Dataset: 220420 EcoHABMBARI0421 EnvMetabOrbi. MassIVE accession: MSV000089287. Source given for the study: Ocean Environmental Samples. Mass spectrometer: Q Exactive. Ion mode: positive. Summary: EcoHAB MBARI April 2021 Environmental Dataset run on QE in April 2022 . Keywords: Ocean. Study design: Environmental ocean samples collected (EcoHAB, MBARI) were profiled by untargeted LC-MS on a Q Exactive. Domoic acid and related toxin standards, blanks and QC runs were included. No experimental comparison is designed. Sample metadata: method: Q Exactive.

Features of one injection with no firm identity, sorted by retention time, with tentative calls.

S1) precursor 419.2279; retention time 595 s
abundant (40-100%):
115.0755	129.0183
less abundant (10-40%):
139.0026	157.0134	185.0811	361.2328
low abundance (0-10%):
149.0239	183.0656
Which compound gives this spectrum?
Peaks explained: 185.0811 C9H13O4+, 157.0134 C6H5O5+, 129.0183 C5H5O4+, 115.0755 C6H11O2+. Tentatively CCCCOC(=O)COC(=O)CC(O)(CC(=O)OCCCC)C(=O)OCCCC or a related isomer (C20H34O9, [M+H]+). Class: Carboxylic acids and derivatives.

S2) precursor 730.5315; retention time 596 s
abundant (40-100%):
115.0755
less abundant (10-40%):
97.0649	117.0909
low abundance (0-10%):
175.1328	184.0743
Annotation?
Fragments: 117.0909 C6H13O2+, 115.0755 C6H11O2+, 97.0649 C6H9O+. C36H76NO13+; most likely C36H72O13 as [M+NH4]+. No structure assigned.
Ranked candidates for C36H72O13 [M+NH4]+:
- CC(O)COC(C)COC(C)COC(C)COC(C)COC(C)COC(C)COC(C)COC(C)COC(C)COC(C)COCC1CO1 (in silico) (11%)
- something else (89%)

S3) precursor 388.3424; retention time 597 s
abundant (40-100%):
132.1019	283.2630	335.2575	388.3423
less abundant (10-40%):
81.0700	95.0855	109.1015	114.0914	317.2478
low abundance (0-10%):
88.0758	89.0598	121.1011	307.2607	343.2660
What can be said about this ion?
Assigned ions: 283.2630 C18H35O2+, 132.1019 C6H14NO2+, 114.0914 C6H12NO+, 95.0855 C7H11+. Ion formula probably C22H46NO4+.
Ranked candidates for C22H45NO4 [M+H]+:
- 2-[bis(2-hydroxyethyl)amino]ethyl hexadecanoate, CCCCCCCCCCCCCCCC(=O)OCCN(CCO)CCO (29%)
- something else (71%)

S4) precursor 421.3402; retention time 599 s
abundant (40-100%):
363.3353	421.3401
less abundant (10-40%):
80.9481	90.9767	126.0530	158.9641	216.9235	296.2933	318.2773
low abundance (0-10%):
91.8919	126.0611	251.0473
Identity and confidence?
Fragment formulas: 363.3353 C21H44N2NaO+, 318.2773 C19H37NNaO+, 126.0530 C4H9NNaO2+. Likely pendecamaine, CCCCCCCCCCCCCCCC(=O)NCCC[N+](C)(C)CC(=O)[O-] or a close isomer (C23H46N2O3, [M+Na]+).
Ranked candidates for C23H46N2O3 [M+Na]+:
- pendecamaine, CCCCCCCCCCCCCCCC(=O)NCCC[N+](C)(C)CC(=O)[O-] (80%)
- something else (20%)

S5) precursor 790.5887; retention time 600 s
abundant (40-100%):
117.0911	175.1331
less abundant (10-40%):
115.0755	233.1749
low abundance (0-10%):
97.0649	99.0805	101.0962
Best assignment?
Main product ions: 233.1749 C12H25O4+, 175.1331 C9H19O3+, 117.0911 C6H13O2+, 115.0755 C6H11O2+, 101.0962 C6H13O+, 99.0805 C6H11O+. Likely CC(O)COC(C)COC(C)COC(C)COC(C)COC(C)COC(C)COC(C)COC(C)COC(C)COC(C)COC(C)COC(C)CO (C39H80O14, [M+NH4]+). Class: Organooxygen compounds.
Ranked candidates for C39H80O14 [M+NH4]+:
- CC(O)COC(C)COC(C)COC(C)COC(C)COC(C)COC(C)COC(C)COC(C)COC(C)COC(C)COC(C)COC(C)CO (76%)
- something else (24%)

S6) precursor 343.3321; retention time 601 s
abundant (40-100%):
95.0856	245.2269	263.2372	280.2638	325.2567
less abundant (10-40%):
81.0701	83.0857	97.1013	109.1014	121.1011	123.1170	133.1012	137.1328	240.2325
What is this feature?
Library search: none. Tentative formulas, best first: C20H43N2O2+ (score 0.20, explains 74%). Low-mass fragments fit 133.1012 C10H13+, 123.1170 C9H15+, 121.1011 C9H13+, 109.1014 C8H13+, 97.1013 C7H13+, 95.0856 C7H11+, 83.0857 C6H11+, 81.0701 C6H9+.

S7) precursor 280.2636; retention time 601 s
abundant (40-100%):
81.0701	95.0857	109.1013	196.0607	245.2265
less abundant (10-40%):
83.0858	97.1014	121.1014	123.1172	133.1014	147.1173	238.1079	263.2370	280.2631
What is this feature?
Main product ions: 95.0857 C7H11+, 81.0701 C6H9+. Ion formula C18H34NO+; adduct and structure open.

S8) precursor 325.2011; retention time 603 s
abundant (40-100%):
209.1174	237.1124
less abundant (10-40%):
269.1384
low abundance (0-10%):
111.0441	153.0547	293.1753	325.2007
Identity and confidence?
Fragment formulas: 237.1124 C13H17O4+, 209.1174 C12H17O3+. C18H29O5+; most likely C18H28O5 as [M+H]+. No structure assigned.

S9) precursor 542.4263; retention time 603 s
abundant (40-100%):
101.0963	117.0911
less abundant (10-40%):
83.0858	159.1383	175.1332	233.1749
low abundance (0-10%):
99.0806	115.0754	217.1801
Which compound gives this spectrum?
Main product ions: 175.1332 C9H19O3+, 159.1383 C9H19O2+, 117.0911 C6H13O2+, 101.0963 C6H13O+. C27H60NO9+; most likely C27H56O9 as [M+NH4]+. No structure assigned. Class: Organooxygen compounds.
Ranked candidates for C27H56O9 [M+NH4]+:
- CCCOC(C)COC(C)COC(C)COC(C)COC(C)COC(C)COC(C)COC(C)CO (18%)
- CC(O)COC(C)COC(C)COC(C)COC(C)COC(C)COC(C)COC(C)COC(C)C (in silico) (15%)
- something else (67%)

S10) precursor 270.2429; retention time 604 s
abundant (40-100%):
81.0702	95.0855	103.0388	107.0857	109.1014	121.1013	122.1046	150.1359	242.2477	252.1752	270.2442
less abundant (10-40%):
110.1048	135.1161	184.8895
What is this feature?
Fragment formulas: 109.1014 C8H13+, 95.0855 C7H11+. Ion formula C16H32NO2+; adduct and structure open.

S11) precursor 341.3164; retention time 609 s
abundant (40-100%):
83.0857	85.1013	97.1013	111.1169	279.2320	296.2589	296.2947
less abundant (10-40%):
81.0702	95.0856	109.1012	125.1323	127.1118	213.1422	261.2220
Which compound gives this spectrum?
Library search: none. Tentative formulas, best first: C20H41N2O2+ (score 0.50, explains 81%). Neutral losses: CH3NO to 296.2947, C2H7N to 296.2589. Low-mass fragments fit 127.1118 C8H15O+, 111.1169 C8H15+, 109.1012 C8H13+, 97.1013 C7H13+, 95.0856 C7H11+, 85.1013 C6H13+, 83.0857 C6H11+, 81.0702 C6H9+.

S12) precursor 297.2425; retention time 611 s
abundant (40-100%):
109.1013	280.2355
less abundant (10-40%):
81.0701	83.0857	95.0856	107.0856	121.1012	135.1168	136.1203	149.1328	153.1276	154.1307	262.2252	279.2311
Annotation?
Fragments: 153.1276 C10H17O+, 109.1013 C8H13+, 107.0856 C8H11+, 95.0856 C7H11+, 83.0857 C6H11+, 81.0701 C6H9+. Ion formula C18H33O3+; adduct and structure open.

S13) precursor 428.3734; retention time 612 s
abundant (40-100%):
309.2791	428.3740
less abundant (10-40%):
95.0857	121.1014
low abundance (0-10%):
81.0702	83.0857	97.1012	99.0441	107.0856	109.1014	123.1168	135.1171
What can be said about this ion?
Fragments: 309.2791 C20H37O2+, 121.1014 C9H13+, 95.0857 C7H11+, 81.0702 C6H9+. C25H50NO4+; most likely C25H50NO4 as [M]+. No structure assigned.

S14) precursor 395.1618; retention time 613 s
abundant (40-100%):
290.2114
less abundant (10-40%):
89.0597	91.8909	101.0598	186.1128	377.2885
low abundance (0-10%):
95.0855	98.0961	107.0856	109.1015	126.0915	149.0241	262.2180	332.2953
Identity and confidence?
Ion formula probably C22H28KO4+. This ion alone may not settle the call. Some main peaks are unassigned, so the spectrum may be mixed.

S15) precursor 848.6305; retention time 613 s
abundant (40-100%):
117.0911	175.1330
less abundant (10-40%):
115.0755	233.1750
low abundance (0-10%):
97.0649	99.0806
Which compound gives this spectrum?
Assigned ions: 233.1750 C12H25O4+, 175.1330 C9H19O3+, 117.0911 C6H13O2+, 115.0755 C6H11O2+. Likely CC(O)COC(C)COC(C)COC(C)COC(C)COC(C)COC(C)COC(C)COC(C)COC(C)COC(C)COC(C)COC(C)COC(C)CO (C42H86O15, [M+NH4]+).
Ranked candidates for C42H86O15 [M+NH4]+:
- CC(O)COC(C)COC(C)COC(C)COC(C)COC(C)COC(C)COC(C)COC(C)COC(C)COC(C)COC(C)COC(C)COC(C)CO (78%)
- something else (22%)

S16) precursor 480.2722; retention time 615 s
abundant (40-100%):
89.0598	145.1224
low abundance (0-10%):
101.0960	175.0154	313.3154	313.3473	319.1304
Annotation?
Ion formula probably C24H43KNO6+. This ion alone may not settle the call.

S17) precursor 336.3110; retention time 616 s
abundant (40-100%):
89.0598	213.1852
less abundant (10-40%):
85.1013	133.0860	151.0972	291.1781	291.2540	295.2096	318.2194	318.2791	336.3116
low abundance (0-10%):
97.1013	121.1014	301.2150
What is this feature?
Main product ions: 291.2540 C16H35O4+, 151.0972 C6H15O4+. Ion formula C18H42NO4+; adduct and structure open.

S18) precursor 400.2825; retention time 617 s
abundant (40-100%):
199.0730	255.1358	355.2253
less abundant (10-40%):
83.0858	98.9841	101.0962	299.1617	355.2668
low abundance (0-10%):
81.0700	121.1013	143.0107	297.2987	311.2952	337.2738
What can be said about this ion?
Fragment formulas: 355.2253 C16H36O6P+, 299.1617 C12H28O6P+, 255.1358 C10H24O5P+, 199.0730 C6H16O5P+, 101.0962 C6H13O+, 83.0858 C6H11+. Ion formula probably C18H43NO6P+.

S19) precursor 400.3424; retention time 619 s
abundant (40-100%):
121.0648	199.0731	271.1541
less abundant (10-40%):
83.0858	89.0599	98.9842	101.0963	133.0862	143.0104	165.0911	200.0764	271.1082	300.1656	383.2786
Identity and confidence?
Main product ions: 165.0911 C10H13O2+, 121.0648 C8H9O+, 83.0858 C6H11+. Ion formula C23H46NO4+; adduct and structure open. Some main peaks are unassigned, so the spectrum may be mixed.

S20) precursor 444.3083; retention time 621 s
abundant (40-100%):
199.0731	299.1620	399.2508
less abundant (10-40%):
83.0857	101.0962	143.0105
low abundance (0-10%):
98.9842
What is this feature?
Main product ions: 399.2508 C18H40O7P+, 299.1620 C12H28O6P+, 199.0731 C6H16O5P+. C20H47NO7P+; most likely C20H43O7P as [M+NH4]+. No structure assigned.
Ranked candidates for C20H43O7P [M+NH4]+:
- CCCCCCOCCOP(=O)(OCCOCCCC)OCCOCCCC (in silico) (10%)
- something else (90%)

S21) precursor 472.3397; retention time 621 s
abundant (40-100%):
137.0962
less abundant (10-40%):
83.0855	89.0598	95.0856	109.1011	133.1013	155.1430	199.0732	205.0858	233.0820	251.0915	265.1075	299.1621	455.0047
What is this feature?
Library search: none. No formula scored well. Low-mass fragments fit 155.1430 C10H19O+, 137.0962 C9H13O+, 133.1013 C10H13+, 109.1011 C8H13+, 95.0856 C7H11+, 89.0598 C4H9O2+, 83.0855 C6H11+.

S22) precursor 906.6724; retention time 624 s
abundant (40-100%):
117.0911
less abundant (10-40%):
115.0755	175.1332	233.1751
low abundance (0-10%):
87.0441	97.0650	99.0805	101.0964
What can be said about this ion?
Peaks explained: 233.1751 C12H25O4+, 175.1332 C9H19O3+, 117.0911 C6H13O2+, 115.0755 C6H11O2+. Likely CC(O)COC(C)COC(C)COC(C)COC(C)COC(C)COC(C)COC(C)COC(C)COC(C)COC(C)COC(C)COC(C)COC(C)COC(C)CO (C45H92O16, [M+NH4]+).
Ranked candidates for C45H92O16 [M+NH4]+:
- CC(O)COC(C)COC(C)COC(C)COC(C)COC(C)COC(C)COC(C)COC(C)COC(C)COC(C)COC(C)COC(C)COC(C)COC(C)CO (77%)
- something else (23%)

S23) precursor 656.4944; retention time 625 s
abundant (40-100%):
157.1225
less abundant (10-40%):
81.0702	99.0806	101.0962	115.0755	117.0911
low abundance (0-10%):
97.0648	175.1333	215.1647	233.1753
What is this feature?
C33H70NO11+; most likely C33H66O11 as [M+NH4]+. No structure assigned. Class: Organooxygen compounds.
Ranked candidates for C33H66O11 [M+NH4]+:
- C=CCOCC(C)OCC(C)OCC(C)OCC(C)OCC(C)OCC(C)OCC(C)OCC(C)OCC(C)OCC(C)O (in silico) (15%)
- C=CCOC(C)COC(C)COC(C)COC(C)COC(C)COC(C)COC(C)COC(C)COC(C)COC(C)CO (in silico) (5%)
- something else (80%)

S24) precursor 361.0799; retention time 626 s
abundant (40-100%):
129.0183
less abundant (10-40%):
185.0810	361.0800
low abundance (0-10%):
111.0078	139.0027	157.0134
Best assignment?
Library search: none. Tentative formulas, best first: C13H18N2O8P+ (score 0.44, explains 91%); C14H18ClN2O7+ (score 0.27, explains 91%). Low-mass fragments fit 157.0134 C6H5O5+, 129.0183 C5H5O4+, 111.0078 C5H3O3+.

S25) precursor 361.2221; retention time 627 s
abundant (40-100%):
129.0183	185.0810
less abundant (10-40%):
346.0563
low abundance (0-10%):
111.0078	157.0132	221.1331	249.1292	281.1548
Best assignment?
Likely Tributyl citrate, CCCCOC(=O)CC(O)(CC(=O)OCCCC)C(=O)OCCCC (C18H32O7, [M+H]+). Class: Carboxylic acids and derivatives.
Ranked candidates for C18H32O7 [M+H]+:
- Tributyl citrate, CCCCOC(=O)CC(O)(CC(=O)OCCCC)C(=O)OCCCC (80%)
- tris(2-methylpropyl) 2-hydroxypropane-1,2,3-tricarboxylate, CC(C)COC(=O)CC(O)(CC(=O)OCC(C)C)C(=O)OCC(C)C (5%)
- something else (15%)

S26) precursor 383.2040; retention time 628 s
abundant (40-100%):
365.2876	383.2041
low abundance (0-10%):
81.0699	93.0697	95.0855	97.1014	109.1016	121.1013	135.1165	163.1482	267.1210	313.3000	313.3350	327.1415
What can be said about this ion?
Ion formula C18H32NaO7+; adduct and structure open. This ion alone may not settle the call.

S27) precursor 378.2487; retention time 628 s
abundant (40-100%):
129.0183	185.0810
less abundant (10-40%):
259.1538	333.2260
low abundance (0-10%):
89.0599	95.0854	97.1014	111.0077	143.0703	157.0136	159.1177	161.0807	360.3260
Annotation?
Main product ions: 259.1538 C13H23O5+, 185.0810 C9H13O4+, 129.0183 C5H5O4+, 111.0077 C5H3O3+, 95.0854 C7H11+, 89.0599 C4H9O2+. [M+NH4]+ of C18H32O7; best candidate, uncertain: Tributyl citrate, CCCCOC(=O)CC(O)(CC(=O)OCCCC)C(=O)OCCCC. Class: Carboxylic acids and derivatives.
Ranked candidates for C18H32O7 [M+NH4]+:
- Tributyl citrate, CCCCOC(=O)CC(O)(CC(=O)OCCCC)C(=O)OCCCC (57%)
- tris(2-methylpropyl) 2-hydroxypropane-1,2,3-tricarboxylate, CC(C)COC(=O)CC(O)(CC(=O)OCC(C)C)C(=O)OCC(C)C (10%)
- CCCCOC(=O)CC(O)(CC(=O)OCC(C)C)C(=O)OCC(C)C (4%)
- something else (29%)

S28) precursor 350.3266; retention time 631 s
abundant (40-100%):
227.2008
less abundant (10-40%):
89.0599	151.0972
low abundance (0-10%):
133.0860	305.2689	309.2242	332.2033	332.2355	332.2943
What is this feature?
Ion formula probably C19H44NO4+. A better scan would help confirm this. Some main peaks are unassigned, so the spectrum may be mixed.

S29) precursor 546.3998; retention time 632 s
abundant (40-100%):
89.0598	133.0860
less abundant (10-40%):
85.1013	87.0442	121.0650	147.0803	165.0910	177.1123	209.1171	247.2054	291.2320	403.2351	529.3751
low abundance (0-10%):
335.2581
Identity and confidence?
Fragments: 291.2320 C19H31O2+, 121.0650 C8H9O+. Tentatively CCCCCCCCCc1ccc(OCCOCCOCCOCCOCCOCCOCCO)cc1 or a related isomer (C29H52O8, [M+NH4]+). Class: Benzene and substituted derivatives.
Ranked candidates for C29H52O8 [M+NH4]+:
- CCCCCCCCCc1ccc(OCCOCCOCCOCCOCCOCCOCCO)cc1 (22%)
- CCCCCCC(C)(C)c1ccc(OCCOCCOCCOCCOCCOCCOCCO)cc1 (18%)
- something else (60%)
